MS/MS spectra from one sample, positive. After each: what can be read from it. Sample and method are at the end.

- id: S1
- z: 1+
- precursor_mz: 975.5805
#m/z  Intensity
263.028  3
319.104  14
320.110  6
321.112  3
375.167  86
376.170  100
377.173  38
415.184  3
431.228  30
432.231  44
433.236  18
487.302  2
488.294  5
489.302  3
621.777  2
Best ion formula, uncertain: C54H82N2NaO12+. The selected precursor is its M+2 isotope peak. Observed at 14.7 min.

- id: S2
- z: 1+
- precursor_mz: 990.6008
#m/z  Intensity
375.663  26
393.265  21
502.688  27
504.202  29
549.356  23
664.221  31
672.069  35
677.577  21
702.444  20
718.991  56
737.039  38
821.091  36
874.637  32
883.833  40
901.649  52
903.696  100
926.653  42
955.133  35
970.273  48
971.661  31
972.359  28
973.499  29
Best ion formula, uncertain: C54H85N3NaO12+. This ion alone may not settle the call. Some main peaks are unassigned, so the spectrum may be mixed. Observed at 13.8 min.

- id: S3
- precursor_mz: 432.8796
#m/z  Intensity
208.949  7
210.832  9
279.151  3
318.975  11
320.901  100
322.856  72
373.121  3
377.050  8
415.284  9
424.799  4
Likely inorganic or metal-containing ion. This scan alone may not settle the call. Observed at 10.9 min.

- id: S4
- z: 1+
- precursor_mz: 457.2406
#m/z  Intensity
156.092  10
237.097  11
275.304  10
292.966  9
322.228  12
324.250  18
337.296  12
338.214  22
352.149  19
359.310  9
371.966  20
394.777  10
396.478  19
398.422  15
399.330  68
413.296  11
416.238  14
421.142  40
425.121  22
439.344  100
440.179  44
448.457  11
Formula: undetermined. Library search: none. Observed at 12.0 min.

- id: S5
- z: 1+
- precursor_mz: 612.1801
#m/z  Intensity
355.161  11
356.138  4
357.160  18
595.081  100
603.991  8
Likely siloxane background ion. This scan alone may not settle the call. Observed at 11.3 min.

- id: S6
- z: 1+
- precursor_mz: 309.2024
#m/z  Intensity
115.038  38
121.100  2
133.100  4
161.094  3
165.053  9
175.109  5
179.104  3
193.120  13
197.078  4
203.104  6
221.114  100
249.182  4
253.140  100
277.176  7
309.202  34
Mass differences fit C4H8 to 253.140. Formula: undetermined. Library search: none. Observed at 11.2 min.

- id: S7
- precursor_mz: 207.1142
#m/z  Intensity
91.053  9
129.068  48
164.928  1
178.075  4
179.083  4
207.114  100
Mass differences fit C6H6 to 129.068. Candidate ion formulas, none certain: C14H16Na+ (score 0.10, explains 64%). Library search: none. Observed at 11.7 min.

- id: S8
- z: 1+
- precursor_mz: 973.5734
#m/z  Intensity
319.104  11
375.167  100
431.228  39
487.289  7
Best ion formula, uncertain: C54H82N2NaO12+. This scan alone may not settle the call. Observed at 14.6 min.

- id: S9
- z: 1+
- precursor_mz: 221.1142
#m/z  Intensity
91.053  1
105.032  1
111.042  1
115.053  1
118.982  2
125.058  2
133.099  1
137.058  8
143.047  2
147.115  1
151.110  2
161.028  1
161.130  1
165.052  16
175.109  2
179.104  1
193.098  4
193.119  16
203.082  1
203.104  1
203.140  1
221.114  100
Mass differences fit CO to 193.119, CH2O2 to 175.109, C4H8 to 165.052. Formula: undetermined. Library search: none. Observed at 11.0 min.

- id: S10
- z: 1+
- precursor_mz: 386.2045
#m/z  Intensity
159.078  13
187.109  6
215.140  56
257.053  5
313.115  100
Candidate ion formulas, none certain: C19H29N3NaO4+ (score 0.18, explains 100%). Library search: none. Observed at 13.6 min.

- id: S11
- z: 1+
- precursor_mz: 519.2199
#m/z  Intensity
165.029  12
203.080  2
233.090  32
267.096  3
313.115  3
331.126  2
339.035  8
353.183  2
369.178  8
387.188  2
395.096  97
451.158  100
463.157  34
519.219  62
Mass differences fit C4H8 to 463.157, C5H8 to 451.158. Formula: undetermined. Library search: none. Observed at 11.1 min.

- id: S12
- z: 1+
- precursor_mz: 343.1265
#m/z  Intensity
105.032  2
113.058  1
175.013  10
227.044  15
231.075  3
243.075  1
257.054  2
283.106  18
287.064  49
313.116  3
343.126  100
Mass differences fit C4H8 to 287.064, C2H4O2 to 283.106. Formula: undetermined. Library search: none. Observed at 12.1 min.

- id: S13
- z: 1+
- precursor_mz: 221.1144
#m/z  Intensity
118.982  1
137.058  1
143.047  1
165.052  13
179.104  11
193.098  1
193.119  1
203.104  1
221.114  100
Mass differences fit C2H2O to 179.104, C4H8 to 165.052. Formula: undetermined. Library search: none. Observed at 12.1 min.

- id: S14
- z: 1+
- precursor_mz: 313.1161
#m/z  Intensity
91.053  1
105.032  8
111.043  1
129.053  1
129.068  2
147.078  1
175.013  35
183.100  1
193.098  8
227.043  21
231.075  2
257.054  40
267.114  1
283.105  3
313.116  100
Mass differences fit C4H8 to 257.054. Candidate ion formulas, none certain: C15H18N2NaO4+ (score 0.16, explains 84%). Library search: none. Observed at 10.6 min.

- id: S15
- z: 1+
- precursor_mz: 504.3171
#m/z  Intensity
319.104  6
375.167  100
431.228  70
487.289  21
Mass differences fit NH3 to 487.289. Candidate ion formulas, none certain: C25H46NO9+ (score 0.81, explains 73%); C26H50NO4S2+ (score 0.11, explains 81%). The first would be C25H42O9 as [M+NH4]+. Under C25H46NO9+: peaks explained: 487.289 C25H43O9+, 431.228 C21H35O9+, 375.167 C17H27O9+. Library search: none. Observed at 13.8 min.

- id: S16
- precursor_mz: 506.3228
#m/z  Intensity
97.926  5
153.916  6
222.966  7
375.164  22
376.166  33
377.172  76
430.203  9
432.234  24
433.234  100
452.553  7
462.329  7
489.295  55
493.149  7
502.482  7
Mass differences fit NH3 to 489.295. Candidate ion formulas, none certain: C25H49NO7P+ (score 0.53, explains 55%). Under C25H49NO7P+: main product ions: 489.295 C25H46O7P+, 433.234 C21H38O7P+, 377.172 C17H30O7P+. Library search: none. Observed at 14.4 min.

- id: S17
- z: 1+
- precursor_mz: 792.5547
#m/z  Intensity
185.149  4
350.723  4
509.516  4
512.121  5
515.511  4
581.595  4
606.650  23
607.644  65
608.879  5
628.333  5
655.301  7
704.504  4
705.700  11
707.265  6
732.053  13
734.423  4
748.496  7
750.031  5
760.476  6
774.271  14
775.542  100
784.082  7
Best ion formula, uncertain: C45H79NO8P+. This scan alone may not settle the call. Some main peaks are unassigned, so the spectrum may be mixed. Observed at 11.4 min.

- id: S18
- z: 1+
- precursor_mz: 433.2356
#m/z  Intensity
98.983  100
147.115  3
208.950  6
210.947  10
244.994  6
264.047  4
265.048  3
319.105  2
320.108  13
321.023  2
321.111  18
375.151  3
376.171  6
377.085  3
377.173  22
Mass differences fit C4H8 to 377.173. Candidate ion formulas, none certain: C24H34KN4O+ (score 0.72, explains 45%). The first would be C24H34N4O as [M+K]+. Under C24H34KN4O+: assigned ions: 377.173 C20H26KN4O+, 321.111 C16H18KN4O+. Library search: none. Observed at 14.1 min.

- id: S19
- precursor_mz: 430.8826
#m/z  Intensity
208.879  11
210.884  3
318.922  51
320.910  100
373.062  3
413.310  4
Likely inorganic or metal-containing ion. This scan alone may not settle the call. Observed at 11.2 min.

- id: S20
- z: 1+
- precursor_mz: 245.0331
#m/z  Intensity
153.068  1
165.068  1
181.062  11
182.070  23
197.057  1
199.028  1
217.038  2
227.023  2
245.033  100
Reads as calcium adduct ion (CaC8H13O6+). Observed at 14.5 min.

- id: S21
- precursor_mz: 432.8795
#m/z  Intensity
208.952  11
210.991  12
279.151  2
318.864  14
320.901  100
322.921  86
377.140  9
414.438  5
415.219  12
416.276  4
Likely inorganic or metal-containing ion. This scan alone may not settle the call. Observed at 13.0 min.

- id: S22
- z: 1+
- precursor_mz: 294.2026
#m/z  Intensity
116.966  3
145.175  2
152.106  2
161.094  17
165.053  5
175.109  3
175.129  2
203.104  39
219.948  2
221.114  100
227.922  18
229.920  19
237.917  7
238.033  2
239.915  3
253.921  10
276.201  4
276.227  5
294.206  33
Formula: undetermined. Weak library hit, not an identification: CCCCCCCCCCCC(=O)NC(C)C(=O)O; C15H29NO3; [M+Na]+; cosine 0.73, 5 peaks. Observed at 11.7 min.

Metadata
Organism or sample type: Homo sapiens
Instrument: LTQ Orbitrap Velos
Strain: Calu-3
Method: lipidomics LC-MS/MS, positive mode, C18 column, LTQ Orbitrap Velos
Material: cultured lung cells, lipid extract
Time: 12 h
Extract: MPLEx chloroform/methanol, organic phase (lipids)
Treatment: mock infection
Title: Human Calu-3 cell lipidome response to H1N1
Keywords: omics, lipidomics, H7N9
